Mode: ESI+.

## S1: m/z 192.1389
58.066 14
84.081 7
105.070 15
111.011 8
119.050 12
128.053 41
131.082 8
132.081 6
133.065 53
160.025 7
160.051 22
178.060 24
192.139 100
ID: The ion is C12H18NO+. It comes off at 15.8 min.

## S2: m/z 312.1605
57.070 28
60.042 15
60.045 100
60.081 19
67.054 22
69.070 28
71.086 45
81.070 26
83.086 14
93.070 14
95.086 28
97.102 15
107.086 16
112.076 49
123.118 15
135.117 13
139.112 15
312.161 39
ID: Ion formula probably C19H22NO3+. Confidence 0.71. It comes off at 15.8 min.
Peak assignments: m/z 57.070 C4H9+; m/z 60.045 C2H6NO+; m/z 60.081 C3H10N+; m/z 67.054 C5H7+; m/z 69.070 C5H9+; m/z 71.086 C5H11+; m/z 81.070 C6H9+; m/z 83.086 C6H11+; m/z 93.070 C7H9+; m/z 95.086 C7H11+; m/z 97.102 C7H13+; m/z 107.086 C8H11+; m/z 112.076 C6H10NO+; m/z 123.118 C9H15+; m/z 135.117 C10H15+; m/z 139.112 C9H15O+; m/z 312.161 C19H22NO3+ precursor

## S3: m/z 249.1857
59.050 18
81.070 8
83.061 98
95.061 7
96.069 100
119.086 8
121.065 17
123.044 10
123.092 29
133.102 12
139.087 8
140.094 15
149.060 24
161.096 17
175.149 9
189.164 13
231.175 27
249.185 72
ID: The ion is C16H25O2+. This scan alone may not settle the call. It comes off at 15.8 min.

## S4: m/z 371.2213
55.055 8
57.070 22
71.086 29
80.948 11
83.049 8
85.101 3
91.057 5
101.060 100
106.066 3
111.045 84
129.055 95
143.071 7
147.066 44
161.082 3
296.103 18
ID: Tentative formulas, best first: C16H36O7P+ (score 0.08, explains 84%). Low-mass fragments fit 147.066 C6H11O4+, 143.071 C7H11O3+, 129.055 C6H9O3+, 111.045 C6H7O2+, 101.060 C5H9O2+, 83.049 C5H7O+, 71.086 C5H11+, 57.070 C4H9+, 55.055 C4H7+. It comes off at 15.9 min.

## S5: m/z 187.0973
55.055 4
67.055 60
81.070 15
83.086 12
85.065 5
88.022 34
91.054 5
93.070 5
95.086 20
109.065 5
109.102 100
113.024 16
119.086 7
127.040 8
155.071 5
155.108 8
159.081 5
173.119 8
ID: C9H15O4+; most likely C9H14O4 as [M+H]+. No structure assigned. Confidence 0.88. It comes off at 15.9 min.
Peak assignments: m/z 55.055 C4H7+; m/z 67.055 C5H7+; m/z 81.070 C6H9+; m/z 83.086 C6H11+; m/z 85.065 C5H9O+; m/z 91.054 C7H7+ (loss of C2H8O4); m/z 93.070 C7H9+ (loss of C2H6O4); m/z 95.086 C7H11+ (loss of C2H4O4); m/z 109.065 C7H9O+ (loss of C2H6O3); m/z 109.102 C8H13+ (loss of CH2O4); m/z 113.024 C5H5O3+ (loss of C4H10O); m/z 127.040 C6H7O3+ (loss of C3H8O); m/z 155.071 C8H11O3+ (loss of CH4O)

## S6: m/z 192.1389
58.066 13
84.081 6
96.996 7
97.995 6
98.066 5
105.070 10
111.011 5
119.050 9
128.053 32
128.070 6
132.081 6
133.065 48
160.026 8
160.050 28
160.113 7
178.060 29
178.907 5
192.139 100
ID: The ion is C12H18NO+. It comes off at 15.9 min.

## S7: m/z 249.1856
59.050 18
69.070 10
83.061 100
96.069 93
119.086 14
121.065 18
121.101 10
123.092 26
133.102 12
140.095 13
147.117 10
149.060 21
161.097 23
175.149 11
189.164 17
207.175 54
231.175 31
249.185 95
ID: The ion is C16H25O2+. It comes off at 15.9 min.

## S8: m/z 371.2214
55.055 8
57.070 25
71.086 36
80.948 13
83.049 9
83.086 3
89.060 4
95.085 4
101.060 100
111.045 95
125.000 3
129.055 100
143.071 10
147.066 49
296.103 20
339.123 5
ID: Low-mass fragments fit 147.066 C6H11O4+, 143.071 C7H11O3+, 129.055 C6H9O3+, 111.045 C6H7O2+, 101.060 C5H9O2+, 83.049 C5H7O+, 71.086 C5H11+, 57.070 C4H9+, 55.055 C4H7+. It comes off at 15.9 min.

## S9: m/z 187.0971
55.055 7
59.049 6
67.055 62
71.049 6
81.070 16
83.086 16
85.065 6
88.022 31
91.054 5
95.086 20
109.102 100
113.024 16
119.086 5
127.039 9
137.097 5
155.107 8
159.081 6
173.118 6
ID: C9H15O4+; most likely C9H14O4 as [M+H]+. No structure assigned. Confidence 0.88. It comes off at 15.9 min.
Peak assignments: m/z 55.055 C4H7+; m/z 59.049 C3H7O+; m/z 67.055 C5H7+; m/z 71.049 C4H7O+; m/z 81.070 C6H9+; m/z 83.086 C6H11+; m/z 85.065 C5H9O+; m/z 91.054 C7H7+ (loss of C2H8O4); m/z 95.086 C7H11+ (loss of C2H4O4); m/z 109.102 C8H13+ (loss of CH2O4); m/z 113.024 C5H5O3+ (loss of C4H10O); m/z 127.039 C6H7O3+ (loss of C3H8O)

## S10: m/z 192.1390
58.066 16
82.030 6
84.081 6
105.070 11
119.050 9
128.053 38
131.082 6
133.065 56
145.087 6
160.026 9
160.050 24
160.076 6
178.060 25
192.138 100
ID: The ion is C12H18NO+. It comes off at 15.9 min.

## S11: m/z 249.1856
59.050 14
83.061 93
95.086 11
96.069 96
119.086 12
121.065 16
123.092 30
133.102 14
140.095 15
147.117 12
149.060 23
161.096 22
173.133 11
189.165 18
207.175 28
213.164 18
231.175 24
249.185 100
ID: The ion is C16H25O2+. This scan alone may not settle the call. It comes off at 16.0 min.

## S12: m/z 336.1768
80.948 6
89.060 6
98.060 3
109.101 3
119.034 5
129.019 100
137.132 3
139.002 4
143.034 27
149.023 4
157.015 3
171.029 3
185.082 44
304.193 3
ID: Low-mass fragments fit 143.034 C6H7O4+, 129.019 C5H5O4+, 119.034 C4H7O4+, 89.060 C4H9O2+. It comes off at 16.0 min.

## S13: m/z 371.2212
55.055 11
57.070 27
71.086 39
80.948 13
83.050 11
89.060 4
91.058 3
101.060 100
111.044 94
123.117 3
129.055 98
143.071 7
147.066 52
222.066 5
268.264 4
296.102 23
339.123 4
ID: Tentative formulas, best first: C16H36O7P+ (score 0.11, explains 75%). Low-mass fragments fit 147.066 C6H11O4+, 129.055 C6H9O3+, 111.044 C6H7O2+, 101.060 C5H9O2+, 83.050 C5H7O+, 71.086 C5H11+, 57.070 C4H9+, 55.055 C4H7+. It comes off at 16.0 min.

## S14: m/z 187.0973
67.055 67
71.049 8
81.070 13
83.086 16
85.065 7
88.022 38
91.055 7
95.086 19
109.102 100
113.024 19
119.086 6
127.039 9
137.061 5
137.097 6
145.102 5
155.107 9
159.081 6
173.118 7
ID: C9H15O4+; most likely C9H14O4 as [M+H]+. No structure assigned. Confidence 0.88. It comes off at 16.0 min.
Peak assignments: m/z 67.055 C5H7+; m/z 71.049 C4H7O+; m/z 81.070 C6H9+; m/z 83.086 C6H11+; m/z 85.065 C5H9O+; m/z 91.055 C7H7+ (loss of C2H8O4); m/z 95.086 C7H11+ (loss of C2H4O4); m/z 109.102 C8H13+ (loss of CH2O4); m/z 113.024 C5H5O3+ (loss of C4H10O); m/z 127.039 C6H7O3+ (loss of C3H8O); m/z 137.061 C8H9O2+ (loss of CH6O2)

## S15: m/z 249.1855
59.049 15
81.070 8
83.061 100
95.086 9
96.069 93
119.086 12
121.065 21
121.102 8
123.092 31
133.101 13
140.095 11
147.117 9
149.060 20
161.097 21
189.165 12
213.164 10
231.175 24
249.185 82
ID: The ion is C16H25O2+. This scan alone may not settle the call. It comes off at 16.0 min.

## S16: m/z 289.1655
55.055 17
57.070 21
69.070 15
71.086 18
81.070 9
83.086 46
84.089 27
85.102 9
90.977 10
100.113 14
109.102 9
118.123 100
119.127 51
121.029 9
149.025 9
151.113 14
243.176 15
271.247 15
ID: Ion formula probably C14H25O6+. The call may need more than this one scan. Much of the strong signal is not assigned to this ion. It comes off at 16.0 min.

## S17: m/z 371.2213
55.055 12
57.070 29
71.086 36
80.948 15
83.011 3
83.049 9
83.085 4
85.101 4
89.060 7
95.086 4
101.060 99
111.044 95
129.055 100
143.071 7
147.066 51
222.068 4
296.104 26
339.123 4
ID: Low-mass fragments fit 147.066 C6H11O4+, 143.071 C7H11O3+, 129.055 C6H9O3+, 111.044 C6H7O2+, 101.060 C5H9O2+, 89.060 C4H9O2+, 83.049 C5H7O+, 71.086 C5H11+, 57.070 C4H9+, 55.055 C4H7+. It comes off at 16.1 min.

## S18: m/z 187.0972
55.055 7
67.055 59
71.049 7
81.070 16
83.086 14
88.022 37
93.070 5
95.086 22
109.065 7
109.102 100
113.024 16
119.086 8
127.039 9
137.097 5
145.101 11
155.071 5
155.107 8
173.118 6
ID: C9H15O4+; most likely C9H14O4 as [M+H]+. No structure assigned. Confidence 0.88. It comes off at 16.1 min.
Peak assignments: m/z 55.055 C4H7+; m/z 67.055 C5H7+; m/z 71.049 C4H7O+; m/z 81.070 C6H9+; m/z 83.086 C6H11+; m/z 93.070 C7H9+ (loss of C2H6O4); m/z 95.086 C7H11+ (loss of C2H4O4); m/z 109.065 C7H9O+ (loss of C2H6O3); m/z 109.102 C8H13+ (loss of CH2O4); m/z 113.024 C5H5O3+ (loss of C4H10O); m/z 127.039 C6H7O3+ (loss of C3H8O); m/z 155.071 C8H11O3+ (loss of CH4O)

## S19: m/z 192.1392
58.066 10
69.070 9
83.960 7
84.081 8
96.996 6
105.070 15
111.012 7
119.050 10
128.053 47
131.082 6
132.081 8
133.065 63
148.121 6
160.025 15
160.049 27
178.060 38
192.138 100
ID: The ion is C12H18NO+. It comes off at 16.1 min.

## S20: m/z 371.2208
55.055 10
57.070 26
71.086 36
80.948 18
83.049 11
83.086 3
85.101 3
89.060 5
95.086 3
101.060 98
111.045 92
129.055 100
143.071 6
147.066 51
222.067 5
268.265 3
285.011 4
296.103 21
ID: Tentative formulas, best first: C16H36O7P+ (score 0.24, explains 82%). Low-mass fragments fit 147.066 C6H11O4+, 143.071 C7H11O3+, 129.055 C6H9O3+, 111.045 C6H7O2+, 101.060 C5H9O2+, 83.049 C5H7O+, 71.086 C5H11+, 57.070 C4H9+, 55.055 C4H7+. It comes off at 16.2 min.

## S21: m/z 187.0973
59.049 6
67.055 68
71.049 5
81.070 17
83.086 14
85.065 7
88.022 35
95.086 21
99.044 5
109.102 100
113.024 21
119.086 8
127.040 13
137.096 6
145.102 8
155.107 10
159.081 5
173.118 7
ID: C9H15O4+; most likely C9H14O4 as [M+H]+. No structure assigned. Confidence 0.88. It comes off at 16.2 min.
Peak assignments: m/z 59.049 C3H7O+; m/z 67.055 C5H7+; m/z 71.049 C4H7O+; m/z 81.070 C6H9+; m/z 83.086 C6H11+; m/z 85.065 C5H9O+; m/z 95.086 C7H11+ (loss of C2H4O4); m/z 99.044 C5H7O2+ (loss of C4H8O2); m/z 109.102 C8H13+ (loss of CH2O4); m/z 113.024 C5H5O3+ (loss of C4H10O); m/z 127.040 C6H7O3+ (loss of C3H8O)

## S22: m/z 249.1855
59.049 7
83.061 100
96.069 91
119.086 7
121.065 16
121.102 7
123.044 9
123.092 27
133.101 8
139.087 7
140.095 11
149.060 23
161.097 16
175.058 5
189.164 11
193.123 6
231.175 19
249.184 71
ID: Ion formula probably C16H25O2+. The call may need more than this one scan. It comes off at 16.2 min.

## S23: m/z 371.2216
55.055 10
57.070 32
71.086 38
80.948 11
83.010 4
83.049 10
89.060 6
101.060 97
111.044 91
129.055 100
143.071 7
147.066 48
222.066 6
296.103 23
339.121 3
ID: Low-mass fragments fit 147.066 C6H11O4+, 143.071 C7H11O3+, 129.055 C6H9O3+, 111.044 C6H7O2+, 101.060 C5H9O2+, 89.060 C4H9O2+, 83.049 C5H7O+, 71.086 C5H11+, 57.070 C4H9+, 55.055 C4H7+. It comes off at 16.2 min.

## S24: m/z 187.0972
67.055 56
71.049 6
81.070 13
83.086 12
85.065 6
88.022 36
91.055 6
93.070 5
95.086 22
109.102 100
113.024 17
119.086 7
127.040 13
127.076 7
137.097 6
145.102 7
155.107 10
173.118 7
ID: C9H15O4+; most likely C9H14O4 as [M+H]+. No structure assigned. Confidence 0.88. It comes off at 16.2 min.
Peak assignments: m/z 67.055 C5H7+; m/z 71.049 C4H7O+; m/z 81.070 C6H9+; m/z 83.086 C6H11+; m/z 85.065 C5H9O+; m/z 91.055 C7H7+ (loss of C2H8O4); m/z 93.070 C7H9+ (loss of C2H6O4); m/z 95.086 C7H11+ (loss of C2H4O4); m/z 109.102 C8H13+ (loss of CH2O4); m/z 113.024 C5H5O3+ (loss of C4H10O); m/z 127.040 C6H7O3+ (loss of C3H8O); m/z 127.076 C7H11O2+ (loss of C2H4O2)

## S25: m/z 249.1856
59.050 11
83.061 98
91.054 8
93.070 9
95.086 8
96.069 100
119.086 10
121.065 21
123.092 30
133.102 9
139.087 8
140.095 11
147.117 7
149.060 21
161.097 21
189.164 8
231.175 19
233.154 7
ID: Ion formula probably C16H25O2+. The call may need more than this one scan. It comes off at 16.2 min.

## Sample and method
Acquired on: Q Exactive
Preparation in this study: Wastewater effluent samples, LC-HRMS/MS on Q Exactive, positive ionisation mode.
This injection: material: wastewater effluent; method: positive mode LC-MS/MS Q Exactive
Study: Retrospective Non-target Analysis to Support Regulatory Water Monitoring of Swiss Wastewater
Tags: wastewater, wastewater effluent
MassIVE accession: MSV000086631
